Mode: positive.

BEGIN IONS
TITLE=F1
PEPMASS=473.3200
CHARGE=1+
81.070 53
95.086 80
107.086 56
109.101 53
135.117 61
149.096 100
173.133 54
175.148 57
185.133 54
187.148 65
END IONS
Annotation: Tentatively trihydroxycholestanoic acid, CC(CCCC(C)C1CCC2C3C(O)CC4CC(O)CCC4(C)C3CC(O)C12C)C(=O)O (C27H46O5, [M+Na]+). This ion alone may not settle the call. (p = 0.60). Retention time: 4.5 min.
Fragment ions: m/z 81.070 C6H9+; m/z 95.086 C7H11+; m/z 107.086 C8H11+; m/z 109.101 C8H13+; m/z 135.117 C10H15+; m/z 149.096 C10H13O+; m/z 173.133 C13H17+; m/z 175.148 C13H19+; m/z 185.133 C14H17+; m/z 187.148 C14H19+

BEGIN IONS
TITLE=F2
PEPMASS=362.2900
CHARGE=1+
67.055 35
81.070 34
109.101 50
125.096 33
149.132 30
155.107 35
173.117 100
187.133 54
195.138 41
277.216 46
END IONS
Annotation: C19H40NO5+; most likely C19H36O5 as [M+NH4]+. No structure assigned. Class: Fatty Acyls. (p = 0.98). Retention time: 4.5 min.
Fragment ions: m/z 67.055 C5H7+; m/z 81.070 C6H9+; m/z 109.101 C8H13+; m/z 125.096 C8H13O+; m/z 149.132 C11H17+; m/z 155.107 C9H15O2+; m/z 173.117 C9H17O3+; m/z 187.133 C10H19O3+; m/z 195.138 C12H19O2+; m/z 277.216 C18H29O2+

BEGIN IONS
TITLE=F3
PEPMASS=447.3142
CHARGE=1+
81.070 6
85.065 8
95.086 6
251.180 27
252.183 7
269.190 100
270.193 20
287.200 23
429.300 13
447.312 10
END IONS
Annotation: Ion formula probably C27H43O5+. (p = 0.70). Retention time: 4.5 min.
Fragment ions: m/z 81.070 C6H9+; m/z 85.065 C5H9O+; m/z 95.086 C7H11+; m/z 269.190 C19H25O+; m/z 287.200 C19H27O2+; m/z 429.300 C27H41O4+; m/z 447.312 C27H43O5+ precursor

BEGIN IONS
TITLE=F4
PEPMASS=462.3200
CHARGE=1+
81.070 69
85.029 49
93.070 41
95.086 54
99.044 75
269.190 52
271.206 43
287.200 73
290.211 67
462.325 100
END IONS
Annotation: Formula candidates: C27H44NO5+, score 0.70. If C27H44NO5+: fragment formulas: 290.211 C18H28NO2+, 287.200 C19H27O2+, 271.206 C19H27O+, 269.190 C19H25O+, 99.044 C5H7O2+, 95.086 C7H11+, 93.070 C7H9+, 85.029 C4H5O2+, 81.070 C6H9+. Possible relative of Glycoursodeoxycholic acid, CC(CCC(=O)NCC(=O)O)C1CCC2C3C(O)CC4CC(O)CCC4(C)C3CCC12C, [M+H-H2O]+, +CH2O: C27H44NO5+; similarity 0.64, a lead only. Retention time: 4.2 min.

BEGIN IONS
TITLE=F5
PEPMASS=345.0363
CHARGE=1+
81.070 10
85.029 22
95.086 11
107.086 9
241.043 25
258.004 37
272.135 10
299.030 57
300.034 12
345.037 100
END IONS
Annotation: C16H13N2O3S2+; most likely C16H12N2O3S2 as [M+H]+. No structure assigned. (p = 0.89). Retention time: 4.3 min.
Structure candidates for C16H12N2O3S2 [M+H]+, most likely first: O=C(O)C1CSC(C2=NC3=CC(C=c4cc(O)ccc4=C3)S2)=N1 (0.08); COc1ccc2c(ccc3nc(C4=NC(C(=O)O)CS4)sc32)c1 (in silico) (0.05); something else (0.87)
Fragment ions: m/z 85.029 C4H5O2+; m/z 241.043 C13H9N2OS+; m/z 258.004 C13H8NOS2+; m/z 299.030 C15H11N2OS2+; m/z 345.037 C16H13N2O3S2+ precursor

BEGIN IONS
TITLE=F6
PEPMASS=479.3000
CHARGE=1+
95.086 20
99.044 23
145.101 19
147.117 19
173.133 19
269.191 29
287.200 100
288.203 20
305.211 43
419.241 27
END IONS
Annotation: C27H43O7+; most likely C27H42O7 as [M+H]+. No structure assigned. Class: Steroids and steroid derivatives. (p = 0.86). Retention time: 4.5 min.
Fragment ions: m/z 95.086 C7H11+; m/z 99.044 C5H7O2+; m/z 145.101 C11H13+; m/z 147.117 C11H15+; m/z 173.133 C13H17+; m/z 269.191 C19H25O+; m/z 287.200 C19H27O2+; m/z 305.211 C19H29O3+; m/z 419.241 C24H35O6+

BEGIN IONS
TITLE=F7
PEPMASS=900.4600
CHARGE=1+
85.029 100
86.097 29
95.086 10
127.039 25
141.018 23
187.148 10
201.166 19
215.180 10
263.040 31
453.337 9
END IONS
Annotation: Low-mass fragments fit 95.086 C7H11+, 86.097 C5H12N+, 85.029 C4H5O2+. Commonly read as 86.097 (leucine or isoleucine immonium), though other structures fit. Retention time: 4.3 min.

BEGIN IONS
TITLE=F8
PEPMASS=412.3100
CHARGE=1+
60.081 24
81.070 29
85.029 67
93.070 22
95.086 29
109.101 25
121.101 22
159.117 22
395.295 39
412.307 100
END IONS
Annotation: Low-mass fragments fit 159.117 C12H15+, 109.101 C8H13+, 95.086 C7H11+, 93.070 C7H9+, 85.029 C4H5O2+, 81.070 C6H9+, 60.081 C3H10N+. Commonly read as 85.029 (the acylcarnitine marker), though other structures fit. Retention time: 4.2 min.

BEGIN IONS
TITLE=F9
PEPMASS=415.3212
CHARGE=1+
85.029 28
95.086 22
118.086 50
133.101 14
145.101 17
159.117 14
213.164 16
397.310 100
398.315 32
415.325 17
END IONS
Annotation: [M+H-2H2O]+ of C27H46O5; probably trihydroxycholestanoic acid, CC(CCCC(C)C1CCC2C3C(O)CC4CC(O)CCC4(C)C3CC(O)C12C)C(=O)O or a near isomer. Class: Steroids and steroid derivatives. (p = 0.81). Retention time: 4.4 min.
Structure candidates for C27H46O5 [M+H-2H2O]+, most likely first: trihydroxycholestanoic acid, CC(CCCC(C)C1CCC2C3C(O)CC4CC(O)CCC4(C)C3CC(O)C12C)C(=O)O (0.20); CC(CCCC(C)C1CC(O)C2C3C(O)CC4CC(O)CCC4(C)C3CCC12C)C(=O)O (0.06); CCC1C(O)C2C(CC(O)C3(C)C(C(C)CC(C)C(=O)O)CCC23)C2(C)CCC(O)CC12 (0.04); something else (0.70)
Fragment ions: m/z 85.029 C4H5O2+; m/z 95.086 C7H11+; m/z 145.101 C11H13+; m/z 159.117 C12H15+; m/z 213.164 C16H21+; m/z 397.310 C27H41O2+; m/z 415.325 C27H43O3+ precursor

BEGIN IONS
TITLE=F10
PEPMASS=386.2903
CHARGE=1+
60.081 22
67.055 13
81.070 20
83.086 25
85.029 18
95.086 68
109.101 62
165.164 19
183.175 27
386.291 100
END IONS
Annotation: C21H40NO5+; most likely C21H39NO5 as [M+H]+. No structure assigned. (p = 0.83). Retention time: 4.4 min.
Fragment ions: m/z 60.081 C3H10N+; m/z 67.055 C5H7+; m/z 81.070 C6H9+; m/z 83.086 C6H11+; m/z 85.029 C4H5O2+; m/z 95.086 C7H11+; m/z 109.101 C8H13+; m/z 165.164 C12H21+; m/z 183.175 C12H23O+; m/z 386.291 C21H40NO5+ precursor

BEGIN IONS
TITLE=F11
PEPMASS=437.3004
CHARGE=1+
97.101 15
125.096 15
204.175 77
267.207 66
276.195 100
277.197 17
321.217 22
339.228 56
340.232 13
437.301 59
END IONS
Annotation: Ion formula probably C24H41N2O5+. (p = 0.64). Retention time: 4.3 min.
Fragment ions: m/z 97.101 C7H13+; m/z 125.096 C8H13O+; m/z 204.175 C14H22N+; m/z 267.207 C15H27N2O2+; m/z 276.195 C17H26NO2+; m/z 321.217 C18H29N2O3+; m/z 339.228 C18H31N2O4+; m/z 437.301 C24H41N2O5+ precursor

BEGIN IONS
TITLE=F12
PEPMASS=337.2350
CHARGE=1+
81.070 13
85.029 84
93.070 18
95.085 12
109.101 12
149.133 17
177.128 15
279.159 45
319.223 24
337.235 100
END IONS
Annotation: C18H34NaO4+; most likely C18H34O4 as [M+Na]+. No structure assigned. This scan alone may not settle the call. (p = 0.90). Retention time: 4.2 min.
Fragment ions: m/z 81.070 C6H9+; m/z 85.029 C4H5O2+; m/z 93.070 C7H9+; m/z 95.085 C7H11+; m/z 109.101 C8H13+; m/z 149.133 C11H17+; m/z 177.128 C12H17O+; m/z 279.159 C14H24NaO4+; m/z 319.223 C18H32NaO3+; m/z 337.235 C18H34NaO4+ precursor

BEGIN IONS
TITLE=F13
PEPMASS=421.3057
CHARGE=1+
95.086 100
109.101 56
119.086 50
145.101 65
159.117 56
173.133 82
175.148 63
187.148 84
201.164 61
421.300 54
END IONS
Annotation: Formula candidates: C24H41N2O4+, score 0.65. If right, neutral C24H40N2O4, [M+H]+. If C24H41N2O4+: peaks explained: 201.164 C15H21+, 187.148 C14H19+, 175.148 C13H19+, 173.133 C13H17+, 159.117 C12H15+, 145.101 C11H13+, 119.086 C9H11+, 109.101 C8H13+, 95.086 C7H11+. Retention time: 4.4 min.

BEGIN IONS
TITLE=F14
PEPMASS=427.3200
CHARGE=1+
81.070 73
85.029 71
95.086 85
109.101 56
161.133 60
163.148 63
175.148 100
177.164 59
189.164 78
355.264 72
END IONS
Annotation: Low-mass fragments fit 163.148 C12H19+, 161.133 C12H17+, 109.101 C8H13+, 95.086 C7H11+, 85.029 C4H5O2+, 81.070 C6H9+. Retention time: 4.3 min.

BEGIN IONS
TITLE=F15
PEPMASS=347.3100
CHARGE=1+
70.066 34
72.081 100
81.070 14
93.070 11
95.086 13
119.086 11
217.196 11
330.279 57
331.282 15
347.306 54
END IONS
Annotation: Low-mass fragments fit 119.086 C9H11+, 95.086 C7H11+, 93.070 C7H9+, 81.070 C6H9+, 72.081 C4H10N+, 70.066 C4H8N+. Commonly read as 70.066 (proline immonium), though other structures fit. Retention time: 4.3 min.

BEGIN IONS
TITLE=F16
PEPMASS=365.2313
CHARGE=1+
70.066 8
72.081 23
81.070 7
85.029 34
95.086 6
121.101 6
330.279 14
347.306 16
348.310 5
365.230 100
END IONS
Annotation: Low-mass fragments fit 95.086 C7H11+, 85.029 C4H5O2+, 81.070 C6H9+, 72.081 C4H10N+, 70.066 C4H8N+. Commonly read as 70.066 (proline immonium), though other structures fit. Retention time: 4.3 min.

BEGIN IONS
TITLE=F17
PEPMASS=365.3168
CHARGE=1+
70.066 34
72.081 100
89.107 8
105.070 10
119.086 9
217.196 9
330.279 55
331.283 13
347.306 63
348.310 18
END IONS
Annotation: Tentatively the lipid FA 18:3;O amide of putrescine (C22H40N2O2, [M+H]+). (p = 0.81). Retention time: 4.3 min.
Fragment ions: m/z 70.066 C4H8N+; m/z 72.081 C4H10N+; m/z 89.107 C4H13N2+; m/z 105.070 C8H9+; m/z 119.086 C9H11+; m/z 217.196 C16H25+; m/z 330.279 C22H36NO+; m/z 347.306 C22H39N2O+

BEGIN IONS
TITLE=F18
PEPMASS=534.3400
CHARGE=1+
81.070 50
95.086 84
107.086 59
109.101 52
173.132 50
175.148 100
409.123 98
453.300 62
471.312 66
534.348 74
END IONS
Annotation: C30H48NO7+; most likely C30H44O7 as [M+NH4]+. No structure assigned. (p = 0.71). Retention time: 4.3 min.
Fragment ions: m/z 81.070 C6H9+; m/z 95.086 C7H11+; m/z 107.086 C8H11+; m/z 109.101 C8H13+; m/z 173.132 C13H17+; m/z 175.148 C13H19+; m/z 453.300 C29H41O4+; m/z 471.312 C29H43O5+; m/z 534.348 C30H48NO7+ precursor

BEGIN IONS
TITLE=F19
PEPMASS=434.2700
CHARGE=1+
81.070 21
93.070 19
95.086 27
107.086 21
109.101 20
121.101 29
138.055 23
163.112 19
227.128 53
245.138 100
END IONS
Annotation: Low-mass fragments fit 109.101 C8H13+, 107.086 C8H11+, 95.086 C7H11+, 93.070 C7H9+, 81.070 C6H9+. Retention time: 4.2 min.

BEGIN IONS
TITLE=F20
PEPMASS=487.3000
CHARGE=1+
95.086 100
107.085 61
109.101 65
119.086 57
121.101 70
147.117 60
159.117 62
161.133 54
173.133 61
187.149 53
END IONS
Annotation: Low-mass fragments fit 173.133 C13H17+, 161.133 C12H17+, 159.117 C12H15+, 147.117 C11H15+, 119.086 C9H11+, 109.101 C8H13+, 107.085 C8H11+, 95.086 C7H11+. Formula candidates: C24H43N2O8+, score 0.14. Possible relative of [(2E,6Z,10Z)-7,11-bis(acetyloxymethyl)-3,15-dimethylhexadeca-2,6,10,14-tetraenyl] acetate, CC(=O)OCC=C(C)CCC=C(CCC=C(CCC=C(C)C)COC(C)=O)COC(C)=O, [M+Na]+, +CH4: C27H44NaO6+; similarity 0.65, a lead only. Retention time: 4.4 min.

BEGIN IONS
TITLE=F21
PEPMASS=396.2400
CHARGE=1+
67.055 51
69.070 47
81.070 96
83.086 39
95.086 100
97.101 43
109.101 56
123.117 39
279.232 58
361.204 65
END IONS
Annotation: C18H38NO6S+; most likely C18H34O6S as [M+NH4]+. No structure assigned. (p = 0.88). Retention time: 4.3 min.
Fragment ions: m/z 67.055 C5H7+; m/z 69.070 C5H9+; m/z 81.070 C6H9+; m/z 83.086 C6H11+; m/z 95.086 C7H11+; m/z 97.101 C7H13+; m/z 109.101 C8H13+; m/z 123.117 C9H15+; m/z 361.204 C18H33O5S+

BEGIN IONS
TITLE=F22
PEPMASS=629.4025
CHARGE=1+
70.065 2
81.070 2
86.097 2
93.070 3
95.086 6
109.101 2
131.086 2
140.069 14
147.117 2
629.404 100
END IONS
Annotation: Low-mass fragments fit 147.117 C11H15+, 131.086 C10H11+, 109.101 C8H13+, 95.086 C7H11+, 93.070 C7H9+, 86.097 C5H12N+, 81.070 C6H9+, 70.065 C4H8N+. Commonly read as 86.097 (leucine or isoleucine immonium), 70.065 (proline immonium), though other structures fit. Retention time: 4.5 min.

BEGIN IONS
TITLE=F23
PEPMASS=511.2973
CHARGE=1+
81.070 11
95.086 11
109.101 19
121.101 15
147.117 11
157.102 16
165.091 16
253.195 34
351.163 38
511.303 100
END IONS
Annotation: Low-mass fragments fit 157.102 C12H13+, 147.117 C11H15+, 109.101 C8H13+, 95.086 C7H11+, 81.070 C6H9+. Formula candidates: C21H43N4O10+, score 0.28. Retention time: 4.2 min.

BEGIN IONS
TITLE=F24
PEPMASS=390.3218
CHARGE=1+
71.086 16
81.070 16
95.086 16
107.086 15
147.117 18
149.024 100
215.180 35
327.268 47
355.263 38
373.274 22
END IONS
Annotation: Ion formula probably C21H44NO5+. The call may need more than this one scan. Retention time: 4.5 min.

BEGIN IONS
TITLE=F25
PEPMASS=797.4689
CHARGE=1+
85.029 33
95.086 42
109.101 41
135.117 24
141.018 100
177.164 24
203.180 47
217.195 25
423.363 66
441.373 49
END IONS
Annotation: [M+H]+ of C42H68O14; a weak lead is Soyasaponin III, CC1(C)CC(O)C2(C)CCC3(C)C(=CCC4C5(C)CCC(OC6OC(C(=O)O)C(O)C(O)C6OC6OC(CO)C(O)C(O)C6O)C(C)(CO)C5CCC43C)C2C1 or something close to it. (p = 0.52). Retention time: 4.4 min.
Structure candidates for C42H68O14 [M+H]+, most likely first: Soyasaponin III, CC1(C)CC(O)C2(C)CCC3(C)C(=CCC4C5(C)CCC(OC6OC(C(=O)O)C(O)C(O)C6OC6OC(CO)C(O)C(O)C6O)C(C)(CO)C5CCC43C)C2C1 (0.29); something else (0.71)
Fragment ions: m/z 85.029 C4H5O2+; m/z 95.086 C7H11+; m/z 109.101 C8H13+; m/z 135.117 C10H15+; m/z 141.018 C6H5O4+; m/z 177.164 C13H21+; m/z 203.180 C15H23+; m/z 217.195 C16H25+; m/z 423.363 C30H47O+; m/z 441.373 C30H49O2+

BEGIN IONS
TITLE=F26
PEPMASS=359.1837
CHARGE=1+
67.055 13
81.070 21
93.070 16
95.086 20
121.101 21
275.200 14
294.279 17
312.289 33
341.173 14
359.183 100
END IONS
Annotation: Ion formula probably C19H28NaO5+. (p = 0.54). Retention time: 4.3 min.
Fragment ions: m/z 67.055 C5H7+; m/z 81.070 C6H9+; m/z 93.070 C7H9+; m/z 95.086 C7H11+; m/z 275.200 C18H27O2+; m/z 341.173 C19H26NaO4+; m/z 359.183 C19H28NaO5+ precursor

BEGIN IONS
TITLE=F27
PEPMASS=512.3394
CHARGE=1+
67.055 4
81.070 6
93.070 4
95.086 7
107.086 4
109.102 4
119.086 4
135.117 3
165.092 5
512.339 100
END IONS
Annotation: Low-mass fragments fit 135.117 C10H15+, 119.086 C9H11+, 109.102 C8H13+, 107.086 C8H11+, 95.086 C7H11+, 93.070 C7H9+, 81.070 C6H9+, 67.055 C5H7+. Formula candidates: C31H46NO5+, score 0.47. Retention time: 4.5 min.

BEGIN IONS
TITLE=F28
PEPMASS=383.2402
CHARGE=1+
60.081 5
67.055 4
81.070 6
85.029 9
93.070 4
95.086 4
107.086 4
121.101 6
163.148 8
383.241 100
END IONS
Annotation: C19H36NaO6+; most likely C19H36O6 as [M+Na]+. No structure assigned. This ion alone may not settle the call. (p = 0.79). Retention time: 4.3 min.
Fragment ions: m/z 67.055 C5H7+; m/z 81.070 C6H9+; m/z 85.029 C4H5O2+; m/z 93.070 C7H9+; m/z 95.086 C7H11+; m/z 107.086 C8H11+; m/z 163.148 C12H19+; m/z 383.241 C19H36NaO6+ precursor

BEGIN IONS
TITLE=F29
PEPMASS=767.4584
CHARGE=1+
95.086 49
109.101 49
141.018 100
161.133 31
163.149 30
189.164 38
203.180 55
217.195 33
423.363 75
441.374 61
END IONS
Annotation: [M+H]+ of C41H66O13; probably Soyasaponin IV, CC1(C)CC(O)C2(C)CCC3(C)C(=CCC4C5(C)CCC(OC6OC(C(=O)O)C(O)C(O)C6OC6OCC(O)C(O)C6O)C(C)(CO)C5CCC43C)C2C1 or a near isomer. (p = 0.80). Retention time: 4.5 min.
Structure candidates for C41H66O13 [M+H]+, most likely first: Soyasaponin IV, CC1(C)CC(O)C2(C)CCC3(C)C(=CCC4C5(C)CCC(OC6OC(C(=O)O)C(O)C(O)C6OC6OCC(O)C(O)C6O)C(C)(CO)C5CCC43C)C2C1 (0.30); CC1(C)CC(O)C2(C)CCC3(C)C(=CCC4C5(C)CCC(OC6OC(C(=O)O)C(O)C(O)C6OC6OC(CO)C(O)C6O)C(C)(CO)C5CCC43C)C2C1 (0.05); something else (0.65)
Fragment ions: m/z 95.086 C7H11+; m/z 109.101 C8H13+; m/z 141.018 C6H5O4+; m/z 161.133 C12H17+; m/z 163.149 C12H19+; m/z 189.164 C14H21+; m/z 203.180 C15H23+; m/z 217.195 C16H25+; m/z 423.363 C30H47O+; m/z 441.374 C30H49O2+

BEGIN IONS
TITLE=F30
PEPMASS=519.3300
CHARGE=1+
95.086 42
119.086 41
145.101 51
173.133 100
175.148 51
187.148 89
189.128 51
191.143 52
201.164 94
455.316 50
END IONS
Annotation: [M+H]+ of C30H46O7; probably CC1(C)CCC2(C(=O)O)CCC3(C)C(=CCC4C5(C)CC(O)C(O)C(C)(C(=O)O)C5CCC43C)C2C1O or a near isomer. (p = 0.71). Retention time: 4.3 min.
Fragment ions: m/z 95.086 C7H11+; m/z 119.086 C9H11+; m/z 145.101 C11H13+; m/z 173.133 C13H17+; m/z 175.148 C13H19+; m/z 187.148 C14H19+; m/z 189.128 C13H17O+; m/z 191.143 C13H19O+; m/z 201.164 C15H21+; m/z 455.316 C29H43O4+

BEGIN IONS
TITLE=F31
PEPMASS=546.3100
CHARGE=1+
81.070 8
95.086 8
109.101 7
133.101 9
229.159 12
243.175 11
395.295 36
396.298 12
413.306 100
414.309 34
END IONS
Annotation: Ion formula probably C27H48NO8S+. (p = 0.77). Retention time: 4.3 min.
Fragment ions: m/z 81.070 C6H9+; m/z 95.086 C7H11+; m/z 109.101 C8H13+; m/z 229.159 C16H21O+; m/z 243.175 C17H23O+; m/z 395.295 C24H43O2S+; m/z 413.306 C24H45O3S+

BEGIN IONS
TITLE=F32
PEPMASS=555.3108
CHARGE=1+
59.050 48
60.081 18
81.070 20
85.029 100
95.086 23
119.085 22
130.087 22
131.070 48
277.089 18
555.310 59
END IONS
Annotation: Low-mass fragments fit 119.085 C9H11+, 95.086 C7H11+, 85.029 C4H5O2+, 81.070 C6H9+, 60.081 C3H10N+, 59.050 C3H7O+. Commonly read as 85.029 (the acylcarnitine marker), though other structures fit. Retention time: 4.3 min.

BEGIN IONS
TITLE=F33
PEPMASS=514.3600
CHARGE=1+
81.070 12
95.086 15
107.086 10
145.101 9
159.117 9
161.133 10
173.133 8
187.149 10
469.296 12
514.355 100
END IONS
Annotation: Low-mass fragments fit 173.133 C13H17+, 161.133 C12H17+, 159.117 C12H15+, 145.101 C11H13+, 107.086 C8H11+, 95.086 C7H11+, 81.070 C6H9+. Retention time: 4.4 min.

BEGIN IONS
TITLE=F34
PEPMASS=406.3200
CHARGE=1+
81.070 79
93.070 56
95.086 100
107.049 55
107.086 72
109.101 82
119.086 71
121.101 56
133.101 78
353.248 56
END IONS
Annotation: Low-mass fragments fit 119.086 C9H11+, 109.101 C8H13+, 107.086 C8H11+, 95.086 C7H11+, 93.070 C7H9+, 81.070 C6H9+. Retention time: 4.3 min.

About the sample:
Organism: Mus musculus
MS platform: Q Exactive
Preparation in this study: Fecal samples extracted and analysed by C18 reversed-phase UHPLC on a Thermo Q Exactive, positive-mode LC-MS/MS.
Time: day 4 of sleep disruption
Latitude and longitude as deposited: 42.06 N, 87.67 W
Strain: C57BL/6N
Method: C18 RP UHPLC, Q Exactive, positive mode
Treatment: sleep disruption
Medium: regular chow diet
Material: feces
Project: ONR MouseStudy
Keywords: Sleep Disruption
